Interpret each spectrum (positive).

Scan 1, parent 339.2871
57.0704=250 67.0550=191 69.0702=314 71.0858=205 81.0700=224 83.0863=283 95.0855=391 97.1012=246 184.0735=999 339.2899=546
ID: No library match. Formula: undetermined. Small ions: 97.1012 C7H13+, 95.0855 C7H11+, 83.0863 C6H11+, 81.0700 C6H9+, 71.0858 C5H11+, 69.0702 C5H9+, 67.0550 C5H7+, 57.0704 C4H9+. Retention time: 322 s.

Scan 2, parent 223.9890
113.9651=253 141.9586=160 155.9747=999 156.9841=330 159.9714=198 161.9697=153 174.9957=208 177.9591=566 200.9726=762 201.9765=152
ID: Reads as inorganic or metal-containing ion. (p = 0.80). Retention time: 324 s.

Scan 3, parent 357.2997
69.0702=732 [C5H9+] 81.0700=820 [C6H9+] 83.0857=705 [C6H11+] 95.0856=918 [C7H11+] 97.1012=582 [C7H13+] 121.1013=999 [C9H13+] 135.1171=923 [C10H15+] 247.2419=779 [C18H31+] 265.2519=775 [C18H33O+] 339.2894=682 [C21H39O3+]
ID: Tentatively the lipid MG 18:1 (C21H40O4, [M+H]+). (p = 0.50). Retention time: 319 s.

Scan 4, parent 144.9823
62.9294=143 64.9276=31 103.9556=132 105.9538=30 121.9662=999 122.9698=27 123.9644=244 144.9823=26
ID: Reads as inorganic or metal-containing ion. (p = 0.80). Retention time: 311 s.

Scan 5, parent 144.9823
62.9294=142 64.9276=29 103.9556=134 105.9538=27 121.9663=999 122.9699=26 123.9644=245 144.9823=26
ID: Reads as inorganic or metal-containing ion. (p = 0.80). Retention time: 322 s.

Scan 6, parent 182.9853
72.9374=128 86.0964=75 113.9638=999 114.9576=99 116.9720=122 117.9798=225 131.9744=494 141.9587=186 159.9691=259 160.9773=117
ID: Reads as inorganic or metal-containing ion. (p = 0.80). Retention time: 318 s.

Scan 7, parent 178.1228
58.0656=214 [C3H8N+] 88.0216=61 91.0542=117 [C7H7+] 95.0603=69 116.9720=75 119.0493=515 [C8H7O+] 120.0547=43 137.0824=260 155.9769=97 178.1227=999 [C11H16NO+ precursor]
ID: C11H16NO+; most likely C11H16NO as [M]+. No structure assigned. (p = 0.75). Retention time: 324 s.
Possible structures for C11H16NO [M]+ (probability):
- (2-formylphenyl)methyl-trimethylazanium, C[N+](C)(C)Cc1ccccc1C=O 0.34
- trimethyl(phenacyl)azanium, C[N+](C)(C)CC(=O)c1ccccc1 0.18
- (3-formylphenyl)methyl-trimethylazanium, C[N+](C)(C)Cc1cccc(C=O)c1 0.16
- (4-formylphenyl)methyl-trimethylazanium, C[N+](C)(C)Cc1ccc(C=O)cc1 0.05
- something else 0.27

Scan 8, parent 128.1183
59.0608=114 [C2H7N2+] 70.0654=461 [C4H8N+] 72.0810=98 [C4H10N+] 84.0445=109 84.0809=177 [C5H10N+] 85.0761=296 [C4H9N2+] 86.0064=386 111.0918=999 [C6H11N2+] 111.9684=138 128.1199=129
ID: C6H14N3+; most likely C6H13N3 as [M+H]+. No structure assigned. (p = 0.80). Retention time: 323 s.

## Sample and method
Source: Mus musculus
MS platform: Q-Exactive
Preparation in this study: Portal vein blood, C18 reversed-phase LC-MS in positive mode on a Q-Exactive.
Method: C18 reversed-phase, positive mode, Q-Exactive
Time: 6 weeks
Treatment: intermittent hypoxia (IHH)
Medium: high-fat diet
Material: portal vein blood
Genotype: LDLR knockout
Latitude and longitude as deposited: 32.84 N, 117.26 W
Data set: Mouse Blood Metabolites
MassIVE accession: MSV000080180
